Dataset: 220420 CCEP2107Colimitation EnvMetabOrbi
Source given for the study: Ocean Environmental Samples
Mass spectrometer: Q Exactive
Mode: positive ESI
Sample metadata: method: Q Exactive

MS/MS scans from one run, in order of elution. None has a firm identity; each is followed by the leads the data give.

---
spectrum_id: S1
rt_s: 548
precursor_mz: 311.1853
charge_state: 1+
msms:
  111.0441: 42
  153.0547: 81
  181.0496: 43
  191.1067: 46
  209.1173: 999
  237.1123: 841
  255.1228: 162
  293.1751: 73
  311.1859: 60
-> C17H27O5+; most likely C17H26O5 as [M+H]+. No structure assigned.
Peak assignments: 311.1859 = C17H27O5+ precursor | 293.1751 = C17H25O4+ | 255.1228 = C13H19O5+ | 237.1123 = C13H17O4+ | 209.1173 = C12H17O3+ | 191.1067 = C12H15O2+ | 181.0496 = C9H9O4+ | 153.0547 = C8H9O3+ | 111.0441 = C6H7O2+

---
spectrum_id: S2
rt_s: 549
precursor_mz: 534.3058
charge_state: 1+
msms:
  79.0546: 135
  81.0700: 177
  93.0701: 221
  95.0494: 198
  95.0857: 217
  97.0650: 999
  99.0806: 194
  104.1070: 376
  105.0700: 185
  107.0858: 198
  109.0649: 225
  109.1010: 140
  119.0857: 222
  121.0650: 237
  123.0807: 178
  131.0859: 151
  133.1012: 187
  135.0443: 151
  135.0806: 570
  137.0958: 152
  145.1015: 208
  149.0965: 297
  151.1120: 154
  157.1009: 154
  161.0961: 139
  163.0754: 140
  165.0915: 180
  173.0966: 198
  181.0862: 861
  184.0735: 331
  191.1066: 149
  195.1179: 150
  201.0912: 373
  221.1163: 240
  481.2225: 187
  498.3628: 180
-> Tentative formulas, best first: C29H44NO8+, score 0.72. Assuming C29H44NO8+: main product ions: 201.0912 C13H13O2+, 195.1179 C15H15+, 191.1066 C12H15O2+, 181.0862 C10H13O3+, 173.0966 C12H13O+, 165.0915 C10H13O2+, 163.0754 C10H11O2+, 161.0961 C11H13O+, 157.1009 C12H13+, 151.1120 C10H15O+, 149.0965 C10H13O+, 137.0958 C9H13O+, 135.0806 C9H11O+, 135.0443 C8H7O2+, 131.0859 C10H11+, 123.0807 C8H11O+, 121.0650 C8H9O+, 119.0857 C9H11+, 109.1010 C8H13+, 109.0649 C7H9O+, 107.0858 C8H11+, 105.0700 C8H9+, 99.0806 C6H11O+, 97.0650 C6H9O+, 95.0857 C7H11+, 95.0494 C6H7O+, 93.0701 C7H9+, 81.0700 C6H9+, 79.0546 C6H7+. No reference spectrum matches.

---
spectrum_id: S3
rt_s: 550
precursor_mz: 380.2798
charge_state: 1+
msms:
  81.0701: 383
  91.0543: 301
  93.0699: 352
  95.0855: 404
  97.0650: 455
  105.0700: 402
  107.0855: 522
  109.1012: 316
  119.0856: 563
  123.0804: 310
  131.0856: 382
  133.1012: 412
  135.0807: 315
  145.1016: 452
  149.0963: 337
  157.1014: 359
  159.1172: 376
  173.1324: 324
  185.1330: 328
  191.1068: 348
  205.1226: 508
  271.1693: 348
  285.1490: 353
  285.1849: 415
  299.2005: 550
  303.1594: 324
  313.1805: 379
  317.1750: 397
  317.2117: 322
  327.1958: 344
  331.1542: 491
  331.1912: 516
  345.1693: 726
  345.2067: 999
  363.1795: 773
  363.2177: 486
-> C22H38NO4+; most likely C22H34O4 as [M+NH4]+. No structure assigned.
Peak assignments: 317.2117 = C20H29O3+ | 299.2005 = C20H27O2+ | 285.1849 = C19H25O2+ | 205.1226 = C13H17O2+ | 191.1068 = C12H15O2+ | 185.1330 = C14H17+ | 173.1324 = C13H17+ | 159.1172 = C12H15+ | 157.1014 = C12H13+ | 149.0963 = C10H13O+ | 135.0807 = C9H11O+ | 131.0856 = C10H11+ | 123.0804 = C8H11O+ | 119.0856 = C9H11+ | 109.1012 = C8H13+ | 107.0855 = C8H11+ | 105.0700 = C8H9+ | 97.0650 = C6H9O+ | 95.0855 = C7H11+ | 93.0699 = C7H9+ | 91.0543 = C7H7+ | 81.0701 = C6H9+

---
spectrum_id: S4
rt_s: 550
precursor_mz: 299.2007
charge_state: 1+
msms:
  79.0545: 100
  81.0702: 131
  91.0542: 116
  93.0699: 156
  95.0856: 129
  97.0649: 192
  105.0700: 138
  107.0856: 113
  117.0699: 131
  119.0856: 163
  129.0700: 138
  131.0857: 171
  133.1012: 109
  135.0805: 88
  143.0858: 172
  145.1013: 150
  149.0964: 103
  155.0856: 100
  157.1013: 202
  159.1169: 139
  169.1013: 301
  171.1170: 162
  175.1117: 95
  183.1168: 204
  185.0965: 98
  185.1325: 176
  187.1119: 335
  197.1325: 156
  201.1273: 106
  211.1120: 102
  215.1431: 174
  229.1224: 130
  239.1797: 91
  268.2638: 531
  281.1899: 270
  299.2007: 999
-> Composition C20H27O2+; not identified further.
Peak assignments: 299.2007 = C20H27O2+ precursor | 281.1899 = C20H25O+ | 239.1797 = C18H23+ | 229.1224 = C15H17O2+ | 215.1431 = C15H19O+ | 211.1120 = C15H15O+ | 201.1273 = C14H17O+ | 197.1325 = C15H17+ | 187.1119 = C13H15O+ | 185.1325 = C14H17+ | 185.0965 = C13H13O+ | 183.1168 = C14H15+ | 175.1117 = C12H15O+ | 171.1170 = C13H15+ | 169.1013 = C13H13+ | 159.1169 = C12H15+ | 157.1013 = C12H13+ | 155.0856 = C12H11+ | 149.0964 = C10H13O+ | 143.0858 = C11H11+ | 135.0805 = C9H11O+ | 131.0857 = C10H11+ | 129.0700 = C10H9+ | 119.0856 = C9H11+ | 117.0699 = C9H9+ | 107.0856 = C8H11+ | 105.0700 = C8H9+ | 97.0649 = C6H9O+ | 95.0856 = C7H11+ | 93.0699 = C7H9+ | 91.0542 = C7H7+ | 81.0702 = C6H9+ | 79.0545 = C6H7+

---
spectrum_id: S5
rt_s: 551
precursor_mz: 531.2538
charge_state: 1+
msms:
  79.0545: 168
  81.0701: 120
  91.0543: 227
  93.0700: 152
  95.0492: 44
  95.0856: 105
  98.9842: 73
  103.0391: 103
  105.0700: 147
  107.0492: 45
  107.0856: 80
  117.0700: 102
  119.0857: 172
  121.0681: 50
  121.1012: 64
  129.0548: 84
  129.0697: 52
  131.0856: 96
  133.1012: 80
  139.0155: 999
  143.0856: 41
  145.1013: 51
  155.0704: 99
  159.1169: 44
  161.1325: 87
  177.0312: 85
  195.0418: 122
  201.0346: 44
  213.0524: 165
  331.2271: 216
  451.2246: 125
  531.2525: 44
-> Fragments with one fitting formula: 161.1325 C12H17+, 155.0704 C8H11O3+, 131.0856 C10H11+, 129.0697 C10H9+, 129.0548 C6H9O3+, 121.1012 C9H13+, 119.0857 C9H11+, 117.0700 C9H9+, 107.0856 C8H11+, 105.0700 C8H9+, 103.0391 C4H7O3+, 95.0856 C7H11+, 93.0700 C7H9+, 91.0543 C7H7+, 81.0701 C6H9+, 79.0545 C6H7+. Commonly read as 91.0543 (benzyl or tropylium), though other structures fit. Formula: undetermined. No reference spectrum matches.

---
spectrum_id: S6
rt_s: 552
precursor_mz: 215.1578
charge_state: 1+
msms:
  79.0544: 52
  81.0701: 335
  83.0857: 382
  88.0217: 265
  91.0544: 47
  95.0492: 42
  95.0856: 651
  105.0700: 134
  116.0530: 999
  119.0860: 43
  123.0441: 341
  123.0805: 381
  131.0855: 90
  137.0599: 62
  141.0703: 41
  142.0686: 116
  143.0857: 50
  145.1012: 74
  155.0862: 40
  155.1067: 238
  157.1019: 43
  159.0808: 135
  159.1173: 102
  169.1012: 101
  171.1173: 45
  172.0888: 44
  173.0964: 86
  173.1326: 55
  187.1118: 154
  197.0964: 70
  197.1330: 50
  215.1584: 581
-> C11H23N2S+; most likely C11H22N2S as [M+H]+. No structure assigned.
Peak assignments: 215.1584 = C11H23N2S+ precursor | 142.0686 = C7H12NS+ | 116.0530 = C5H10NS+ | 105.0700 = C8H9+ | 95.0856 = C7H11+ | 91.0544 = C7H7+ | 88.0217 = C3H6NS+ | 83.0857 = C6H11+ | 81.0701 = C6H9+ | 79.0544 = C6H7+
Ranked candidates for C11H22N2S [M+H]+: 0.10 3-cyclohexyl-1,1-diethylthiourea, CCN(CC)C(=S)NC1CCCCC1 | 0.90 something else

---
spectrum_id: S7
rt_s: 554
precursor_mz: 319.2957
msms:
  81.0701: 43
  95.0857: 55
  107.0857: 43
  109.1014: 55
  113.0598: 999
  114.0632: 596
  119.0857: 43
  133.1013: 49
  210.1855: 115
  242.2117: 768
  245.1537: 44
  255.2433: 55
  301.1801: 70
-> Fragments with one fitting formula: 113.0598 C6H9O2+, 109.1014 C8H13+, 95.0857 C7H11+. Formula: undetermined. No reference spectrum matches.

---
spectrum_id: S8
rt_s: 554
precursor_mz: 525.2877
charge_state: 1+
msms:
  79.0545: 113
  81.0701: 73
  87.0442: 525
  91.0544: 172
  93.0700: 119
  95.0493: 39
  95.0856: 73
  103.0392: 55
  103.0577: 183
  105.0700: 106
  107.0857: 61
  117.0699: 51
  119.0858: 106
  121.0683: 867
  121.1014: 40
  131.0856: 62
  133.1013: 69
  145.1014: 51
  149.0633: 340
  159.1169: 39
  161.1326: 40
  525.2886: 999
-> Tentative formulas, best first: C28H45O7S+, score 0.66. If right, neutral C28H44O7S, [M+H]+. Assuming C28H45O7S+: assigned ions: 161.1326 C12H17+, 159.1169 C12H15+, 149.0633 C6H13O2S+, 131.0856 C10H11+, 121.1014 C9H13+, 121.0683 C5H13OS+, 119.0858 C9H11+, 117.0699 C9H9+, 107.0857 C8H11+, 105.0700 C8H9+, 103.0577 C5H11S+, 103.0392 C4H7O3+, 95.0856 C7H11+, 95.0493 C6H7O+, 93.0700 C7H9+, 91.0544 C7H7+, 87.0442 C4H7O2+, 81.0701 C6H9+, 79.0545 C6H7+. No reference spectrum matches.

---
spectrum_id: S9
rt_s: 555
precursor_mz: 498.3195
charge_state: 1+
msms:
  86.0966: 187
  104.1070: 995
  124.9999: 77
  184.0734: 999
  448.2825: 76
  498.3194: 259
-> A weak lead: LPC 15:0;O, C23H48NO8P, [M+H]+.
Peak assignments: 498.3194 = C23H49NO8P+ precursor | 448.2825 = C22H43NO6P+ | 184.0734 = C5H15NO4P+ | 124.9999 = C2H6O4P+ | 104.1070 = C5H14NO+ | 86.0966 = C5H12N+

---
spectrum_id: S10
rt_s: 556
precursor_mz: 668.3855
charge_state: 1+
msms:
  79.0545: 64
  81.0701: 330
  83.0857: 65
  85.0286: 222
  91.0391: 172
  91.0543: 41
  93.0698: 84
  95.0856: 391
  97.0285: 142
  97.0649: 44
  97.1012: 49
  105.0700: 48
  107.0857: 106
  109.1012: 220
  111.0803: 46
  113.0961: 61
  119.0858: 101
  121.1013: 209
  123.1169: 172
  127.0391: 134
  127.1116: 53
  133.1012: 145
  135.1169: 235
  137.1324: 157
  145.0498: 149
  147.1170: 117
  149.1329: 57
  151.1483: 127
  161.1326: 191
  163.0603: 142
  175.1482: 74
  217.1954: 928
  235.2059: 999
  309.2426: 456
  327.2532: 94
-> Tentative composition C31H58NO14+.
Peak assignments: 327.2532 = C19H35O4+ | 309.2426 = C19H33O3+ | 235.2059 = C16H27O+ | 217.1954 = C16H25+ | 175.1482 = C13H19+ | 163.0603 = C6H11O5+ | 161.1326 = C12H17+ | 151.1483 = C11H19+ | 149.1329 = C11H17+ | 147.1170 = C11H15+ | 145.0498 = C6H9O4+ | 137.1324 = C10H17+ | 135.1169 = C10H15+ | 127.1116 = C8H15O+ | 127.0391 = C6H7O3+ | 123.1169 = C9H15+ | 121.1013 = C9H13+ | 119.0858 = C9H11+ | 113.0961 = C7H13O+ | 111.0803 = C7H11O+ | 109.1012 = C8H13+ | 107.0857 = C8H11+ | 105.0700 = C8H9+ | 97.1012 = C7H13+ | 97.0649 = C6H9O+ | 97.0285 = C5H5O2+ | 95.0856 = C7H11+ | 93.0698 = C7H9+ | 91.0543 = C7H7+ | 91.0391 = C3H7O3+ | 85.0286 = C4H5O2+ | 83.0857 = C6H11+ | 81.0701 = C6H9+ | 79.0545 = C6H7+

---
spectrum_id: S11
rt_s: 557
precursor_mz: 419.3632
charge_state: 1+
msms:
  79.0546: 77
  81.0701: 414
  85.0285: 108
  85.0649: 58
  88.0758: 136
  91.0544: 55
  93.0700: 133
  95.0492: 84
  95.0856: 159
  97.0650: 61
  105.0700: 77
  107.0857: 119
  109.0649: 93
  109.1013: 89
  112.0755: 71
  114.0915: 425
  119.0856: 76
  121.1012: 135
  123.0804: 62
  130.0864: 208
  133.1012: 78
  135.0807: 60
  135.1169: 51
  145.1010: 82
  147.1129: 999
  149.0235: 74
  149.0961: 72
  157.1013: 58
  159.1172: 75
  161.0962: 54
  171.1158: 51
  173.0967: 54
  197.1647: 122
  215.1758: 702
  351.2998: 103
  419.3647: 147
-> C26H47N2O2+; most likely C26H46N2O2 as [M+H]+. No structure assigned.
Peak assignments: 419.3647 = C26H47N2O2+ precursor | 215.1758 = C11H23N2O2+ | 197.1647 = C11H21N2O+ | 173.0967 = C12H13O+ | 161.0962 = C11H13O+ | 159.1172 = C12H15+ | 157.1013 = C12H13+ | 149.0961 = C10H13O+ | 147.1129 = C6H15N2O2+ | 135.1169 = C10H15+ | 135.0807 = C9H11O+ | 130.0864 = C6H12NO2+ | 123.0804 = C8H11O+ | 121.1012 = C9H13+ | 119.0856 = C9H11+ | 114.0915 = C6H12NO+ | 112.0755 = C6H10NO+ | 109.1013 = C8H13+ | 109.0649 = C7H9O+ | 107.0857 = C8H11+ | 105.0700 = C8H9+ | 97.0650 = C6H9O+ | 95.0856 = C7H11+ | 95.0492 = C6H7O+ | 93.0700 = C7H9+ | 91.0544 = C7H7+ | 88.0758 = C4H10NO+ | 85.0649 = C5H9O+ | 85.0285 = C4H5O2+ | 81.0701 = C6H9+ | 79.0546 = C6H7+

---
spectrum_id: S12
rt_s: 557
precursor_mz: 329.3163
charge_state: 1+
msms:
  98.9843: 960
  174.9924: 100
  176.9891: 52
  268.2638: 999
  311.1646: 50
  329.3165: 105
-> Tentatively N,N-dimethyl-3-(tetradecanoylamino)propan-1-amine oxide, CCCCCCCCCCCCCC(=O)NCCC[N+](C)(C)[O-] or a related isomer (C19H40N2O2, [M+H]+).

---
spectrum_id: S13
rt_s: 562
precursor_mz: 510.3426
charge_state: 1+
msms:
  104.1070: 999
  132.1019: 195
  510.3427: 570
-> Likely LDGCC 18:4, CCC=CCC=CCC=CCC=CCCCCC(=O)OCC(O)COC(OCC[N+](C)(C)C)C(=O)[O-] or a close isomer (C28H47NO7, [M+H]+). Likely class: Fatty Acyls.
Peak assignments: 510.3427 = C28H48NO7+ precursor | 132.1019 = C6H14NO2+ | 104.1070 = C5H14NO+
Ranked candidates for C28H47NO7 [M+H]+: 0.78 LDGCC 18:4, CCC=CCC=CCC=CCC=CCCCCC(=O)OCC(O)COC(OCC[N+](C)(C)C)C(=O)[O-] | 0.22 something else

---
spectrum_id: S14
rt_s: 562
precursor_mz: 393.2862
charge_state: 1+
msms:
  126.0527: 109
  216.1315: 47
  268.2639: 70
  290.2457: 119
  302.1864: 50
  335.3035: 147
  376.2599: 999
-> Tentative composition C21H37N4O3+.
Peak assignments: 376.2599 = C21H34N3O3+ | 268.2639 = C17H34NO+
Ranked candidates for C21H33N3O3 [M+NH4]+: 0.43 CC(C)(C)C(=O)Nc1cc(NC(=O)C(C)(C)C)cc(NC(=O)C(C)(C)C)c1 | 0.57 something else

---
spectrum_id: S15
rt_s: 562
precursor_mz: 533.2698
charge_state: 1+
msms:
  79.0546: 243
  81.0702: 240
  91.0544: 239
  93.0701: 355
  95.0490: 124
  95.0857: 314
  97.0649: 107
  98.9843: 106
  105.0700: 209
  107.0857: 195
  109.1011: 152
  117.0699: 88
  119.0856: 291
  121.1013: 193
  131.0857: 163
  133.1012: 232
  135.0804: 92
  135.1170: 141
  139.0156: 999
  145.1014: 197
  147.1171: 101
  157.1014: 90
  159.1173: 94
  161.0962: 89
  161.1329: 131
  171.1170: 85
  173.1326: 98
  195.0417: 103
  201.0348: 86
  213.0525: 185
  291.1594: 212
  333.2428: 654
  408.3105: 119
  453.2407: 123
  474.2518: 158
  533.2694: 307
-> Fragments with one fitting formula: 173.1326 C13H17+, 171.1170 C13H15+, 161.1329 C12H17+, 159.1173 C12H15+, 157.1014 C12H13+, 147.1171 C11H15+, 135.1170 C10H15+, 135.0804 C9H11O+, 131.0857 C10H11+, 121.1013 C9H13+, 119.0856 C9H11+, 117.0699 C9H9+, 109.1011 C8H13+, 107.0857 C8H11+, 105.0700 C8H9+, 97.0649 C6H9O+, 95.0857 C7H11+, 95.0490 C6H7O+, 93.0701 C7H9+, 91.0544 C7H7+, 81.0702 C6H9+, 79.0546 C6H7+. Commonly read as 91.0544 (benzyl or tropylium), though other structures fit. Formula: undetermined. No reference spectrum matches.

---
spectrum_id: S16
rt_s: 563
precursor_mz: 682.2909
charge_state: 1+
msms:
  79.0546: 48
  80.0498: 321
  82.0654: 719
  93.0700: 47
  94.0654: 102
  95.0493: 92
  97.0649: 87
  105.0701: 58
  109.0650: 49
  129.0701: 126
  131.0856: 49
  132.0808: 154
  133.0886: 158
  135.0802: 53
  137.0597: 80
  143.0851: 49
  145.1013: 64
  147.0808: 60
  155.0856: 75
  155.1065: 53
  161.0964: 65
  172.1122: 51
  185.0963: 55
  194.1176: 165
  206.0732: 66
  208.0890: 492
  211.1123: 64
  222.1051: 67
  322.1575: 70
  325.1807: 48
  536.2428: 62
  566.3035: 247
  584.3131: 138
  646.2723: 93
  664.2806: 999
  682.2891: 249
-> Precursor loses H2O to 664.2806, H3PO4 to 584.3131. Fragments with one fitting formula: 172.1122 C12H14N+, 155.1065 C9H15O2+, 155.0856 C12H11+, 137.0597 C8H9O2+, 135.0802 C9H11O+, 132.0808 C9H10N+, 129.0701 C10H9+, 105.0701 C8H9+, 97.0649 C6H9O+, 95.0493 C6H7O+, 94.0654 C6H8N+, 82.0654 C5H8N+, 80.0498 C5H6N+. Formula: undetermined. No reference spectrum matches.
